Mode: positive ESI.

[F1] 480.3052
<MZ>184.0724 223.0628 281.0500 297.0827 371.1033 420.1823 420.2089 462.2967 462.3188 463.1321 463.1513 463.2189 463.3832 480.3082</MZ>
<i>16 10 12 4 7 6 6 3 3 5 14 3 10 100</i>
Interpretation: Ion formula C23H47NO7P+; adduct and structure open. A better scan would help confirm this. Observed at 67 s.

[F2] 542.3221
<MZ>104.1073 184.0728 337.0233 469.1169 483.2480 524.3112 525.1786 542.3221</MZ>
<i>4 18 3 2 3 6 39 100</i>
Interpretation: Ion formula C28H49NO7P+; adduct and structure open. Observed at 68 s.

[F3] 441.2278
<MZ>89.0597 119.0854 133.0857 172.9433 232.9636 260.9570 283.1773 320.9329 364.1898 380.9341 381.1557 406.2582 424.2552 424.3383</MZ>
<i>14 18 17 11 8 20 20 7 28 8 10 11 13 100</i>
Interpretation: Fragments with one fitting formula: 119.0854 C9H11+, 89.0597 C4H9O2+. Formula: undetermined. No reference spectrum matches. Observed at 70 s.

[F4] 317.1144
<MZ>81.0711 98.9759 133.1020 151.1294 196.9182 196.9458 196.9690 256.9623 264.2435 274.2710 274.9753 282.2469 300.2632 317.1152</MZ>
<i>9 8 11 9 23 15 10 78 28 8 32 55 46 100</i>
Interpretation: Fragments with one fitting formula: 133.1020 C10H13+, 81.0711 C6H9+. Formula: undetermined. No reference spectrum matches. Observed at 71 s.

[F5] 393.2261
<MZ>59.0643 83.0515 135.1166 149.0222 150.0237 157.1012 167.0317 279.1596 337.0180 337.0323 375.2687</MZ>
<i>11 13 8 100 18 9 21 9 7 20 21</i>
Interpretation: Ion formula probably C22H33O6+. Observed at 71 s.

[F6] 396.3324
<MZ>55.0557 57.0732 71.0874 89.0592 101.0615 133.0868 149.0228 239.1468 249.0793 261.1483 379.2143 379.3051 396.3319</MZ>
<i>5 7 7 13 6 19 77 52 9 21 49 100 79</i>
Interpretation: Losses from the precursor: NH3 to 379.3051. Fragments with one fitting formula: 89.0592 C4H9O2+. Formula: undetermined. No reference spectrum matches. Observed at 71 s.

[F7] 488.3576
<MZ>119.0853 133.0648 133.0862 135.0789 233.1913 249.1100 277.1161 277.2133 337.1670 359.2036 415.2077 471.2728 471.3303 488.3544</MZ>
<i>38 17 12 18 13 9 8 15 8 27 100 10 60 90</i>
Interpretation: Ion formula C26H50NO7+; adduct and structure open. A better scan would help confirm this. Observed at 72 s.

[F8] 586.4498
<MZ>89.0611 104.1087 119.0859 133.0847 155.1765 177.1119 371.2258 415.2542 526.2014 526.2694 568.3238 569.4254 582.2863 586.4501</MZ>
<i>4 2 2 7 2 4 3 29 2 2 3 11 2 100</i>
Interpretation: Ion formula probably C29H64NO10+. This spectrum alone may not be enough to confirm it. Observed at 75 s.
Possible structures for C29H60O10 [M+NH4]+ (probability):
  0.19 CCOCC(C)OCC(C)OCC(C)OCC(C)OCC(C)OCC(C)OCC(C)OCC(C)OCC(C)O
  0.14 CCOC(C)COC(C)COC(C)COC(C)COC(C)COC(C)COC(C)COC(C)COC(C)CO
  0.67 other
Peak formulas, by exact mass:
  m/z 119.0859 C9H11+
  m/z 177.1119 C8H17O4+
  m/z 371.2258 C16H35O9+
  m/z 415.2542 C18H39O10+
  m/z 569.4254 C29H61O10+ loss of NH3
  m/z 586.4501 precursor

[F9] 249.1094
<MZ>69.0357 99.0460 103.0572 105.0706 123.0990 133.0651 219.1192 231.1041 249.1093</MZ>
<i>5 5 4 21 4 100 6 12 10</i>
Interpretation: Fragments with one fitting formula: 105.0706 C8H9+. Formula: undetermined. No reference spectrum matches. Observed at 76 s.

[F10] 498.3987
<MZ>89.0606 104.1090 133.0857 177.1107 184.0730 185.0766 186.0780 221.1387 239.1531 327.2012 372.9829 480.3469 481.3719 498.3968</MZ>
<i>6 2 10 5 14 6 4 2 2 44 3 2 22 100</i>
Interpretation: Losses from the precursor: NH3 to 481.3719. Fragments with one fitting formula: 89.0606 C4H9O2+. Formula: undetermined. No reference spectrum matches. Observed at 81 s.

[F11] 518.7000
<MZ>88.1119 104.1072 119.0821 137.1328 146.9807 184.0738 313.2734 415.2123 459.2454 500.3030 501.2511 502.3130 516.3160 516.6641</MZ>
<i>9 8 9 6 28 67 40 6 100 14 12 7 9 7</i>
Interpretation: Fragments with one fitting formula: 137.1328 C10H17+, 104.1072 C5H14NO+, 88.1119 C5H14N+. Formula: undetermined. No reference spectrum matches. Observed at 82 s.

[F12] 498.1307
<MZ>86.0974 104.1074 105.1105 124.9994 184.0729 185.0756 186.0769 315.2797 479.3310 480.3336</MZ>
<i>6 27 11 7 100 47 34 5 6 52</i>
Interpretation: Fragments with one fitting formula: 104.1074 C5H14NO+, 86.0974 C5H12N+. Possible markers: 104.1074 (choline). Formula: undetermined. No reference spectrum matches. Observed at 96 s.

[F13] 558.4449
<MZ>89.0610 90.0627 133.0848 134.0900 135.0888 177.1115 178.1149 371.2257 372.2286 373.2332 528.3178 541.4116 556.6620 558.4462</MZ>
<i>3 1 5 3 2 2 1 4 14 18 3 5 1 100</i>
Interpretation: Ion formula probably C28H62NO9+. The selected precursor is its M+2 isotope peak. Observed at 98 s.

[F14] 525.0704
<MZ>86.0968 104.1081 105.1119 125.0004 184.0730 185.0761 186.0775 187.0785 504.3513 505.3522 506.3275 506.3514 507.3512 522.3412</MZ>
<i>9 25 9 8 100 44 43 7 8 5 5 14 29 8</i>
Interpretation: Fragments with one fitting formula: 104.1081 C5H14NO+, 86.0968 C5H12N+. Possible markers: 104.1081 (choline). Formula: undetermined. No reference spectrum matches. Observed at 107 s.

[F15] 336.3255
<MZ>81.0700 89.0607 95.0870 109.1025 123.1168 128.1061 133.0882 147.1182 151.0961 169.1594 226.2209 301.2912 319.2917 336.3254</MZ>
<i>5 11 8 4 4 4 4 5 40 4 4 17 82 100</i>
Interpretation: Ion formula probably C22H42NO+. Much of the strong signal is not assigned to this ion. Observed at 119 s.

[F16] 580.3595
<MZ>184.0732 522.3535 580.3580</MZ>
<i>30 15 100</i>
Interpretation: Tentative formulas, best first: C28H55NO9P+ (score 0.38, explains 95%). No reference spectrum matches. Observed at 121 s.

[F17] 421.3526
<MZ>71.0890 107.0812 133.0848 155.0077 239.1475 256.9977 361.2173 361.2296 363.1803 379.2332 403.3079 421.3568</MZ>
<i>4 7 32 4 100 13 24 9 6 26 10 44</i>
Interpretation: Ion formula probably C23H49O6+. A better scan would help confirm this. Observed at 130 s.
Possible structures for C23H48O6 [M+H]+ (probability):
  0.07 2-[2-[2-[2-(2-tridecoxyethoxy)ethoxy]ethoxy]ethoxy]ethanol, CCCCCCCCCCCCCOCCOCCOCCOCCOCCO
  0.03 CCCCCCCCCC(CCC)OCCOCCOCCOCCOCCO
  0.90 other
Peak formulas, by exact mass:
  m/z 239.1475 C10H23O6+
  m/z 421.3568 precursor

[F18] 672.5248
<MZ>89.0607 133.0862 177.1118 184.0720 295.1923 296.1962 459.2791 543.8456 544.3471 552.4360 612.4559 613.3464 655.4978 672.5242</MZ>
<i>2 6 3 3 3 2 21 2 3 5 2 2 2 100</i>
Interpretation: Likely formula C34H70O11 ([M+NH4]+, ion C34H74NO11+). Observed at 136 s.
Possible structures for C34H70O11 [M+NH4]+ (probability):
  0.35 CCCCCCCCCCCCCCOCCOCCOCCOCCOCCOCCOCCOCCOCCOCCO
  0.05 CCCCCCCCCCCCC(C)OCCOCCOCCOCCOCCOCCOCCOCCOCCOCCO (in silico)
  0.60 other
Peak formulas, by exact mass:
  m/z 89.0607 C4H9O2+
  m/z 133.0862 C6H13O3+
  m/z 177.1118 C8H17O4+
  m/z 184.0720 C9H12O4+•
  m/z 295.1923 C17H27O4+
  m/z 459.2791 C20H43O11+
  m/z 552.4360 C33H60O6+•
  m/z 655.4978 C34H71O11+ loss of NH3
  m/z 672.5242 precursor

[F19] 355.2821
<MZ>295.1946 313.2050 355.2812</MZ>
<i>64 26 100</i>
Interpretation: Ion formula C19H40NaO4+; adduct and structure open. This ion alone may not settle the call. Observed at 137 s.

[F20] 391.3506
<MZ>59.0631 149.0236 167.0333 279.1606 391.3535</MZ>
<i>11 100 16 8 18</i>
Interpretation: Ion formula probably C21H47N2O4+. This ion alone may not settle the call. Observed at 137 s.

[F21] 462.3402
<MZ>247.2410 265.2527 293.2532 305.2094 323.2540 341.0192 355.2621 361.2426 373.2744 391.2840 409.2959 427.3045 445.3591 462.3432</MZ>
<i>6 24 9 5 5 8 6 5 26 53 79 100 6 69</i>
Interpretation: Losses from the precursor: H2O + NH3 to 427.3045. Tentative formulas, best first: C24H48NO7+ (score 0.58, explains 66%). If C24H48NO7+: fragments: 427.3045 C24H43O6+, 409.2959 C24H41O5+, 391.2840 C24H39O4+, 373.2744 C24H37O3+, 265.2527 C18H33O+, 247.2410 C18H31+. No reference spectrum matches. Observed at 138 s.

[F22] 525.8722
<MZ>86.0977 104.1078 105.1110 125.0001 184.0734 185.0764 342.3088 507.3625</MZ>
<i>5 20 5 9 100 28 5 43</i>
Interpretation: Fragments with one fitting formula: 104.1078 C5H14NO+, 86.0977 C5H12N+. Possible markers: 104.1078 (choline). Formula: undetermined. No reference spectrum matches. Observed at 140 s.

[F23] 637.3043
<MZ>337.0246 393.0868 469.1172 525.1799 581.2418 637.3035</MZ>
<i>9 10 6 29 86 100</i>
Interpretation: Ion formula probably C33H51O8P2+. This ion alone may not settle the call. Observed at 155 s.
Peak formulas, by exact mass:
  m/z 393.0868 C15H23O8P2+
  m/z 469.1172 C21H27O8P2+
  m/z 525.1799 C25H35O8P2+
  m/z 581.2418 C29H43O8P2+ loss of C4H8
  m/z 637.3035 precursor

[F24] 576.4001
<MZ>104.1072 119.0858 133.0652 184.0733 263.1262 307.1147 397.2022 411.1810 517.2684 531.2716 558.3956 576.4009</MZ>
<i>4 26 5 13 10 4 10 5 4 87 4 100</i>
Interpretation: Ion formula probably C30H59NO7P+. Observed at 169 s.

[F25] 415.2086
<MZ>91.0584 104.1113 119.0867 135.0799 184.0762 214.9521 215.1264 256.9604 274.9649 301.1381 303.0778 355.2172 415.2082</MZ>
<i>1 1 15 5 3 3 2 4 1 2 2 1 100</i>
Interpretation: Ion formula probably C22H32NaO6+. A better scan would help confirm this. Observed at 170 s.
Peak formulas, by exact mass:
  m/z 119.0867 C9H11+
  m/z 135.0799 C9H11O+
  m/z 415.2082 precursor

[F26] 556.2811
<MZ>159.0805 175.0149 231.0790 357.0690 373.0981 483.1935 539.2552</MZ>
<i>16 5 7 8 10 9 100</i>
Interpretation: Losses from the precursor: NH3 to 539.2552. Tentative formulas, best first: C30H42N3O5S+ (score 0.14, explains 90%). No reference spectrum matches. Observed at 181 s.

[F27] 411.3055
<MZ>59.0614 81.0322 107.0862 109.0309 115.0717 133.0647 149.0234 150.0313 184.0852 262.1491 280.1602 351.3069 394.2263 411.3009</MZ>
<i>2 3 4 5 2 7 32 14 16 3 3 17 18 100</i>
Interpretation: Fragments with one fitting formula: 107.0862 C8H11+, 59.0614 C2H7N2+. Formula: undetermined. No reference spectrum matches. Observed at 183 s.

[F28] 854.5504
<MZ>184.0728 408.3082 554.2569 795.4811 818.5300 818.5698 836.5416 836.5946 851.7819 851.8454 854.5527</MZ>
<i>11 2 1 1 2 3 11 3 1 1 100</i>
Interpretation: Ion formula probably C46H81NO11P+. Observed at 185 s.
Peak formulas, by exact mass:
  m/z 184.0728 C5H15NO4P+
  m/z 795.4811 C43H72O11P+ loss of C3H9N
  m/z 818.5300 C46H77NO9P+ loss of 2 H2O
  m/z 836.5416 C46H79NO10P+ loss of H2O
  m/z 854.5527 precursor

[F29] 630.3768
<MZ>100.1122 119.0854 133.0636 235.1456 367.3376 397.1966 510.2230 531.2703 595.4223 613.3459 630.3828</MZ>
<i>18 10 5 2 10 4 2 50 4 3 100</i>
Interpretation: Fragments with one fitting formula: 119.0854 C9H11+, 100.1122 C6H14N+. Formula: undetermined. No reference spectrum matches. Observed at 186 s.

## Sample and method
Species: Rattus norvegicus
Treatment: ad libitum feeding
Method: reversed phase LC-QTOF
Time: 52 weeks of diet
Material: plasma
Feeding state: Fast
Genotype: low capacity runner
Study: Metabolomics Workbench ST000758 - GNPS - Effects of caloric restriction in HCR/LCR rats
